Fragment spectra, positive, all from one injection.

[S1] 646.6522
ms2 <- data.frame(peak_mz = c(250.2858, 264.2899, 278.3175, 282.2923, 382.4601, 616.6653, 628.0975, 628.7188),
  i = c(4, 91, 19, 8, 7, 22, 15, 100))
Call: The ion is C43H84NO2+. A better scan would help confirm this. Some main peaks are unassigned, so the spectrum may be mixed. Eluted at 1553 s.

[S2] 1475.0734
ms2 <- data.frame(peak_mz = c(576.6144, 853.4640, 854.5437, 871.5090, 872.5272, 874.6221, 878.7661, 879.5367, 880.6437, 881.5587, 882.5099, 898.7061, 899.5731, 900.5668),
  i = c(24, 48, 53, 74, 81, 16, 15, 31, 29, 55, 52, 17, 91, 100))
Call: Tentative composition C81H154NO17P2+. A better scan would help confirm this. Some main peaks are unassigned, so the spectrum may be mixed. Eluted at 1554 s.

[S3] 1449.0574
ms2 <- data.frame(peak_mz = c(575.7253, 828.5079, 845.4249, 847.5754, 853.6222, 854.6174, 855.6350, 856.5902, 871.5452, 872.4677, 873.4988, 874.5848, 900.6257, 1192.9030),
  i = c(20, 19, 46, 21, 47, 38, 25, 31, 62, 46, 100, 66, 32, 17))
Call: Tentative composition C79H152NO17P2+. Some main peaks are unassigned, so the spectrum may be mixed. Eluted at 1555 s.

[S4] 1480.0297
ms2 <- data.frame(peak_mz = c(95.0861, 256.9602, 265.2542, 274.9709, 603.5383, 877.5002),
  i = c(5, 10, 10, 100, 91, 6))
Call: Ion C81H150NaO17P2+, likely [M+Na]+ of C81H150O17P2; structure open. Estimated probability 0.74. Eluted at 1555 s.
Fragment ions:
274.9709 = C3H10NaO9P2+
265.2542 = C18H33O+
256.9602 = C3H8NaO8P2+
95.0861 = C7H11+

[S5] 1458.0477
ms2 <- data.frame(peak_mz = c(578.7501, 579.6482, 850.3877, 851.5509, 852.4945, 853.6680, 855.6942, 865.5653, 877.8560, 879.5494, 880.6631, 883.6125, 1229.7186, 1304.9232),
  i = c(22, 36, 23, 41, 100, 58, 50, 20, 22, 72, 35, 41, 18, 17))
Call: Tentative composition C81H151O17P2+. Another ion of the same compound would help confirm this. Some main peaks are unassigned, so the spectrum may be mixed. Eluted at 1557 s.

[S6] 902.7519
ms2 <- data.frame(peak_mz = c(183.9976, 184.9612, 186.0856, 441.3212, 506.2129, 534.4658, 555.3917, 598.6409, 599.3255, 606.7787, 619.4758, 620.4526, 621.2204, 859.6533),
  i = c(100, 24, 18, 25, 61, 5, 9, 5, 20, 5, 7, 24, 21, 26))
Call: Tentative composition C52H103NO8P+. What was isolated is the M+2 isotope of that ion. Eluted at 1559 s.

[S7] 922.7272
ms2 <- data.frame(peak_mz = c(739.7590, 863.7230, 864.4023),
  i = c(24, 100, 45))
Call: Tentative composition C52H102NNaO8P+. Another ion of the same compound would help confirm this. Eluted at 1560 s.

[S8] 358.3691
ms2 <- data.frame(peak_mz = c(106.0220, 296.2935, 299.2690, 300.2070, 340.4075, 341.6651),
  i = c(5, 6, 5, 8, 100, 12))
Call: Tentative composition C22H48NO2+. Eluted at 1561 s.

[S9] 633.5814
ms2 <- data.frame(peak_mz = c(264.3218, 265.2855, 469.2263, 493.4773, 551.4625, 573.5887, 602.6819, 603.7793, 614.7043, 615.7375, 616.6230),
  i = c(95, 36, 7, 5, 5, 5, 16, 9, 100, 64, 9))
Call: The ion is C39H78NaO4+. Another ion of the same compound would help confirm this. Eluted at 1564 s.

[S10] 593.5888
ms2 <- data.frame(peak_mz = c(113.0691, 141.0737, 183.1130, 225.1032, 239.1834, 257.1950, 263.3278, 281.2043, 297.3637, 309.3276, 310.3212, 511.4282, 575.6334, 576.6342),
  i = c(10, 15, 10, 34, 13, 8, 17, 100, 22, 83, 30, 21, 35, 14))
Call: Tentative composition C39H77O3+. Another ion of the same compound would help confirm this. Some main peaks are unassigned, so the spectrum may be mixed. Eluted at 1564 s.

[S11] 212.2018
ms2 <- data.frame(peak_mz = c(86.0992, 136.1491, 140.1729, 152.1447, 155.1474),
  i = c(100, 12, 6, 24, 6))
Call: Tentative composition C13H26NO+. A better scan would help confirm this. Some main peaks are unassigned, so the spectrum may be mixed. Eluted at 1568 s.

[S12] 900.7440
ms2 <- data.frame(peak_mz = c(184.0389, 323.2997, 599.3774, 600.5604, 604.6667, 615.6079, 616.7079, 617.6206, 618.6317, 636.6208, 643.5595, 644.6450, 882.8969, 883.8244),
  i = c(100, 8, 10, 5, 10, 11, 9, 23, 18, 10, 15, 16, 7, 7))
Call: The ion is C52H103NO8P+. A better scan would help confirm this. Eluted at 1571 s.

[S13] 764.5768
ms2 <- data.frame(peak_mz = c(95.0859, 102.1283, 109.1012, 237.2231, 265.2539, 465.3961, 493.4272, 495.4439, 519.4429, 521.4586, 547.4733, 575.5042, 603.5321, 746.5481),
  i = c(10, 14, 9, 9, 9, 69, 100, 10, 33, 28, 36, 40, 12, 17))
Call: By mass alone: 109.1012 C8H13+, 102.1283 C6H16N+, 95.0859 C7H11+. No confident formula. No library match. Eluted at 1571 s.

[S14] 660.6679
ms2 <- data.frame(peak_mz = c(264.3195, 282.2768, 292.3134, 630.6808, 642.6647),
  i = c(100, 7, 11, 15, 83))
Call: Tentative composition C44H86NO2+. Some main peaks are unassigned, so the spectrum may be mixed. Eluted at 1573 s.

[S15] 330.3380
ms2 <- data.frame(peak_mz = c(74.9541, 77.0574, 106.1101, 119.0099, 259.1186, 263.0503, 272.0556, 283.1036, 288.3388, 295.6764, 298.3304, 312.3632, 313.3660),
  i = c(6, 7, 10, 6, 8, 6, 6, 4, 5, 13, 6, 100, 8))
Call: Tentative composition C20H44NO2+. Some main peaks are unassigned, so the spectrum may be mixed. Eluted at 1575 s.

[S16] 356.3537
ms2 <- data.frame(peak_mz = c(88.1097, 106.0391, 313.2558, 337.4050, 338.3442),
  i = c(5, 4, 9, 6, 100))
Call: Ion C22H46NO2+, likely [M+H]+ of C22H45NO2; structure open. Estimated probability 0.88. Eluted at 1582 s.
Fragment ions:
338.3442 = C22H44NO+

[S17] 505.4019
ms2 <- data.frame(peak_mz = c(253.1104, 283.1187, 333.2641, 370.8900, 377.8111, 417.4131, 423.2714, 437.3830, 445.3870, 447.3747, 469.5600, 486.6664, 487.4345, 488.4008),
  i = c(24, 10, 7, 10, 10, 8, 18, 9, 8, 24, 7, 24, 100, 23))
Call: Tentative composition C30H53N2O4+. A better scan would help confirm this. Eluted at 1583 s.

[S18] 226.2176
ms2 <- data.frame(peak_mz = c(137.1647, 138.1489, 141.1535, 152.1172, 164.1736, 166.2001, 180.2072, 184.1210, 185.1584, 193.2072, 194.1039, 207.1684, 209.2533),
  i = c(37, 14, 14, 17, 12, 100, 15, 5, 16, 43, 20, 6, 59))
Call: Tentative composition C14H28NO+. A better scan would help confirm this. Some main peaks are unassigned, so the spectrum may be mixed. Eluted at 1585 s.

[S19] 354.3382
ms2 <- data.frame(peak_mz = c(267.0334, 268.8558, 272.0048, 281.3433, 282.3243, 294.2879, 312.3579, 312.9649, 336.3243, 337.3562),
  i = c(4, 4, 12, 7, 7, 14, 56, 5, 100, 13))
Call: Tentative composition C22H44NO2+. Eluted at 1590 s.

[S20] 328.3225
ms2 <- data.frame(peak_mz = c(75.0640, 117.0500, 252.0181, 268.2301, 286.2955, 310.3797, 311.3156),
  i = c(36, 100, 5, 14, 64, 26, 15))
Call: The ion is C20H42NO2+. Some main peaks are unassigned, so the spectrum may be mixed. Eluted at 1591 s.

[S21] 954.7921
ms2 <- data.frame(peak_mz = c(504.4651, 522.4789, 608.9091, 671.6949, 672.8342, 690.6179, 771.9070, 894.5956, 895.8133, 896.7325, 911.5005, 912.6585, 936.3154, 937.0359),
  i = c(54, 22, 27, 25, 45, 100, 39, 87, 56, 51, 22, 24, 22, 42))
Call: Tentative composition C56H109NO8P+. Another ion of the same compound would help confirm this. Eluted at 1592 s.

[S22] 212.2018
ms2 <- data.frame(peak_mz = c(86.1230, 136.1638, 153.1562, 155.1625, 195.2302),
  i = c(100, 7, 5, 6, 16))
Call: Tentative composition C13H26NO+. Some main peaks are unassigned, so the spectrum may be mixed. Eluted at 1597 s.

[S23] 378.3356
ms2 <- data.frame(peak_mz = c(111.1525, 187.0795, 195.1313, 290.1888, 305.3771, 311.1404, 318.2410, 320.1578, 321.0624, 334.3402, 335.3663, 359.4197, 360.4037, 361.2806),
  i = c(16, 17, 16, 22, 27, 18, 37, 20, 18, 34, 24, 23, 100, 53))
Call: The ion is C22H45NNaO2+. Another ion of the same compound would help confirm this. Some main peaks are unassigned, so the spectrum may be mixed. Eluted at 1600 s.

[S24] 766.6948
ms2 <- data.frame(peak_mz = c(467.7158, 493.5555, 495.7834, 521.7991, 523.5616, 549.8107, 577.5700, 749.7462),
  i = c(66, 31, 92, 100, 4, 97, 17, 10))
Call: The ion is C47H92NO6+. A better scan would help confirm this. Some main peaks are unassigned, so the spectrum may be mixed. Eluted at 1604 s.

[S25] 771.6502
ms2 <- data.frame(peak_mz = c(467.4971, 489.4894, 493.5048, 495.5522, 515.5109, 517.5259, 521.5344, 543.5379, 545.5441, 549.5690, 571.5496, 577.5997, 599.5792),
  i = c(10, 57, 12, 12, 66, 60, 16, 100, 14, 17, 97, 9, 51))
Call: Tentative composition C47H88NaO6+. Eluted at 1606 s.
Fragment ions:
571.5496 = C39H71O2+
543.5379 = C34H71O4+
495.5522 = C34H71O+

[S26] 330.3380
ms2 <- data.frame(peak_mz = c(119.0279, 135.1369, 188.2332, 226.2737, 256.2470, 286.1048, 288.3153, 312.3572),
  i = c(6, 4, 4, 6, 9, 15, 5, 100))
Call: Tentative composition C20H44NO2+. Some main peaks are unassigned, so the spectrum may be mixed. Eluted at 1612 s.

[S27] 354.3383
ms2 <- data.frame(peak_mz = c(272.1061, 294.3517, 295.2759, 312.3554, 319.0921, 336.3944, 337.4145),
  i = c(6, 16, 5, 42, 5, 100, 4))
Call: Tentative composition C22H44NO2+. Some main peaks are unassigned, so the spectrum may be mixed. Eluted at 1622 s.

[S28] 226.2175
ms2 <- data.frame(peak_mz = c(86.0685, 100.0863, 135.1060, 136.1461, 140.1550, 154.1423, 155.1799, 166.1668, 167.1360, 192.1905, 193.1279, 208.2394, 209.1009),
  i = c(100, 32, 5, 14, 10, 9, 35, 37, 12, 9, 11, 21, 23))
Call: Tentative composition C14H28NO+. A better scan would help confirm this. Some main peaks are unassigned, so the spectrum may be mixed. Eluted at 1628 s.

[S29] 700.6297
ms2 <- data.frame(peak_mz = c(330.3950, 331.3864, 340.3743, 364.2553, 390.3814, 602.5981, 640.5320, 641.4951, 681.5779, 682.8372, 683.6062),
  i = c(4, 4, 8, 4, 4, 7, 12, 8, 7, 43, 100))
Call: Tentative composition C42H86NO4S+. Estimated probability 0.60. Eluted at 1631 s.
Fragment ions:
683.6062 = C42H83O4S+

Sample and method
Species: Homo sapiens
Instrument: LTQ Orbitrap Velos
Preparation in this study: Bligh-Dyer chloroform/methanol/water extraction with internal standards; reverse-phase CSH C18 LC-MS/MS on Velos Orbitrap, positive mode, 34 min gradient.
Time: 48 h
Material: cells
Strain: HEK293T
Dataset: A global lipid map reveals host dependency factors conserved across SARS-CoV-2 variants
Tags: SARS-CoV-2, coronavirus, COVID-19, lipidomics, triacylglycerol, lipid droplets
